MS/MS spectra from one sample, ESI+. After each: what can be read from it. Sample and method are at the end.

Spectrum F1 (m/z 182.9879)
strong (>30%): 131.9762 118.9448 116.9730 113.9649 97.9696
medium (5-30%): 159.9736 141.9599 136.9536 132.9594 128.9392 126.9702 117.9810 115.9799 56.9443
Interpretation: Reads as inorganic or metal-containing ion. Confidence 0.80. Eluted at 7.6 min.

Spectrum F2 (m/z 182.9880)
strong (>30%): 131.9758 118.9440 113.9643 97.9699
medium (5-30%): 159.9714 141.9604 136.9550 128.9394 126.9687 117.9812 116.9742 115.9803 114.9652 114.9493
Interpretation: Reads as inorganic or metal-containing ion. Confidence 0.80. Eluted at 7.6 min.

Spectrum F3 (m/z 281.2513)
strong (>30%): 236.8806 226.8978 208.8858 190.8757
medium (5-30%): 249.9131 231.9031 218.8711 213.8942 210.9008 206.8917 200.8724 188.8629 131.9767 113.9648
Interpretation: Reads as inorganic or metal-containing ion. Confidence 0.80. Eluted at 7.7 min.

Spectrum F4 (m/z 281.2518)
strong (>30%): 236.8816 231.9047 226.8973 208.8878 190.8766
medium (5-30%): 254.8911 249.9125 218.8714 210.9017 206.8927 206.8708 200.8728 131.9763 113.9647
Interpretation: Reads as inorganic or metal-containing ion. Confidence 0.80. Eluted at 7.8 min.

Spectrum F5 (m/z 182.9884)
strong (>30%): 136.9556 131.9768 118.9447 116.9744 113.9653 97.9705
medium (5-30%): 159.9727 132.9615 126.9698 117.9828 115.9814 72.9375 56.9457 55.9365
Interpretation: Reads as inorganic or metal-containing ion. Confidence 0.80. Eluted at 8.2 min.

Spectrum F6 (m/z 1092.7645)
strong (>30%): 309.2814 [C20H37O2+]
medium (5-30%): 1091.2451 1090.7402 311.2932 [C20H39O2+] 310.2847 307.2657 [C20H35O2+] 283.2653 [C18H35O2+] 177.1144 133.0873
weak (<5%): 1092.7609 [precursor] 308.2684 284.2687 281.2499 [C18H33O2+] 89.0597 [C4H9O2+]
Interpretation: [M+NH4]+ of C54H106O20; a weak lead is CCCCCCCCC=CCCCCCCCC(=O)OCCOCCOCCOCCOCCOCCOCCOCCOCCOCCOCCOCCOCCOCCOCCOCCOCCOCCO or something close to it. Confidence 0.67. Eluted at 10.0 min.
Possible structures for C54H106O20 [M+NH4]+ (probability): CCCCCCCCC=CCCCCCCCC(=O)OCCOCCOCCOCCOCCOCCOCCOCCOCCOCCOCCOCCOCCOCCOCCOCCOCCOCCO (0.67) | none of these (0.33)

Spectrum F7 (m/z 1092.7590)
strong (>30%): 309.2800 [C20H37O2+]
medium (5-30%): 1091.2449 1090.7279 310.2836 307.2648 [C20H35O2+] 283.2647 [C18H35O2+] 133.0864
weak (<5%): 1092.7518 [precursor] 1089.7225 1089.2219 308.2686 281.2496 [C18H33O2+] 177.1142 [C8H17O4+] 89.0603 [C4H9O2+]
Interpretation: [M+NH4]+ of C54H106O20; a weak lead is CCCCCCCCC=CCCCCCCCC(=O)OCCOCCOCCOCCOCCOCCOCCOCCOCCOCCOCCOCCOCCOCCOCCOCCOCCOCCO or something close to it. Confidence 0.67. Eluted at 10.5 min.
Possible structures for C54H106O20 [M+NH4]+ (probability): CCCCCCCCC=CCCCCCCCC(=O)OCCOCCOCCOCCOCCOCCOCCOCCOCCOCCOCCOCCOCCOCCOCCOCCOCCOCCO (0.67) | none of these (0.33)

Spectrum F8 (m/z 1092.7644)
strong (>30%): 309.2806 [C20H37O2+]
medium (5-30%): 1092.7485 1091.2351 1090.7334 310.2841 308.2678 307.2646 [C20H35O2+] 283.2639 [C18H35O2+] 281.2471 [C18H33O2+] 133.0872
weak (<5%): 311.2923 265.2543 177.1129 [C8H17O4+] 89.0604
Interpretation: [M+NH4]+ of C54H106O20; a weak lead is CCCCCCCCC=CCCCCCCCC(=O)OCCOCCOCCOCCOCCOCCOCCOCCOCCOCCOCCOCCOCCOCCOCCOCCOCCOCCO or something close to it. Confidence 0.67. Eluted at 10.7 min.
Possible structures for C54H106O20 [M+NH4]+ (probability): CCCCCCCCC=CCCCCCCCC(=O)OCCOCCOCCOCCOCCOCCOCCOCCOCCOCCOCCOCCOCCOCCOCCOCCOCCOCCO (0.67) | none of these (0.33)

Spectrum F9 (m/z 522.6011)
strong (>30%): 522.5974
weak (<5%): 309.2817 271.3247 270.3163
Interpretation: Ion formula probably C36H76N+. This scan alone may not settle the call. Eluted at 10.8 min.

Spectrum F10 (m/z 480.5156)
strong (>30%): 480.5161 [precursor]
medium (5-30%): 256.2668 [C16H34NO+] 228.2346 [C14H30NO+]
weak (<5%): 465.2354
Interpretation: Ion formula probably C32H66NO+. Confidence 0.72. Eluted at 10.8 min.
Possible structures for C32H65NO [M+H]+ (probability): N-octadecyltetradecanamide, CCCCCCCCCCCCCCCCCCNC(=O)CCCCCCCCCCCCC (0.36) | N-hexadecylhexadecanamide, CCCCCCCCCCCCCCCCNC(=O)CCCCCCCCCCCCCCC (0.11) | none of these (0.53)

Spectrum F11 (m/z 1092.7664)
strong (>30%): 309.2804 [C20H37O2+]
medium (5-30%): 1092.7511 [precursor] 1091.2375 1090.7417 310.2837 308.2690 307.2637 [C20H35O2+] 283.2651 [C18H35O2+] 133.0862
weak (<5%): 311.2905 284.2680 281.2509 [C18H33O2+] 265.2525 177.1130 [C8H17O4+]
Interpretation: [M+NH4]+ of C54H106O20; a weak lead is CCCCCCCCC=CCCCCCCCC(=O)OCCOCCOCCOCCOCCOCCOCCOCCOCCOCCOCCOCCOCCOCCOCCOCCOCCOCCO or something close to it. Confidence 0.67. Eluted at 11.0 min.
Possible structures for C54H106O20 [M+NH4]+ (probability): CCCCCCCCC=CCCCCCCCC(=O)OCCOCCOCCOCCOCCOCCOCCOCCOCCOCCOCCOCCOCCOCCOCCOCCOCCOCCO (0.67) | none of these (0.33)

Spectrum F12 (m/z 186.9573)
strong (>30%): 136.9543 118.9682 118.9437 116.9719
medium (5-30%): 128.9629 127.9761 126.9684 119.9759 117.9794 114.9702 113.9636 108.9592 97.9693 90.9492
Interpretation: Reads as inorganic or metal-containing ion. Confidence 0.80. Eluted at 12.3 min.

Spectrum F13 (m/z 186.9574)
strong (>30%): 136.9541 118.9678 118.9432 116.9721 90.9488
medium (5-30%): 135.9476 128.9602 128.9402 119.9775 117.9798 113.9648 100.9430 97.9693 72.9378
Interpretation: Reads as inorganic or metal-containing ion. Confidence 0.80. Eluted at 12.3 min.

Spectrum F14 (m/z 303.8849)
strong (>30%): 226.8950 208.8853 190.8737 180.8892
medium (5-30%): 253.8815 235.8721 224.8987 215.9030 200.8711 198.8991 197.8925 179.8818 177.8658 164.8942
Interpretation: Reads as inorganic or metal-containing ion. Confidence 0.80. Eluted at 12.4 min.

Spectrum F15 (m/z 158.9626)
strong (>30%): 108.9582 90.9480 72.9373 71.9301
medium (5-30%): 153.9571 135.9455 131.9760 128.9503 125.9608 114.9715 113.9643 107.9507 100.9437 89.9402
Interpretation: Reads as inorganic or metal-containing ion. Confidence 0.80. Eluted at 12.4 min.

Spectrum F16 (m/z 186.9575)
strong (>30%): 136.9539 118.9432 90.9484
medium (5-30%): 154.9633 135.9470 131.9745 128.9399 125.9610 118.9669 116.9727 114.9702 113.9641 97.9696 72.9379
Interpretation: Reads as inorganic or metal-containing ion. Confidence 0.80. Eluted at 12.4 min.

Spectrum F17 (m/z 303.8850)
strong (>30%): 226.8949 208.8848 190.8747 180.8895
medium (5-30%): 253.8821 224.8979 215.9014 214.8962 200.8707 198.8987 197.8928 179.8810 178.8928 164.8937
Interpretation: Reads as inorganic or metal-containing ion. Confidence 0.80. Eluted at 12.5 min.

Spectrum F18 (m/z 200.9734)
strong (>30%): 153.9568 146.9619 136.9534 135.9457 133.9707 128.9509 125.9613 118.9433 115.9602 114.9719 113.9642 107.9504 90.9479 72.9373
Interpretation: Reads as inorganic or metal-containing ion. This scan alone may not settle the call. Confidence 0.78. Eluted at 12.5 min.

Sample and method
Sample origin: Leptospira
Mass spectrometer: maXis
This injection: extract: 80 mL culture volume extracted; method: C18 RP-UHPLC, maXis Impact, positive mode; medium: minimal medium (MM)
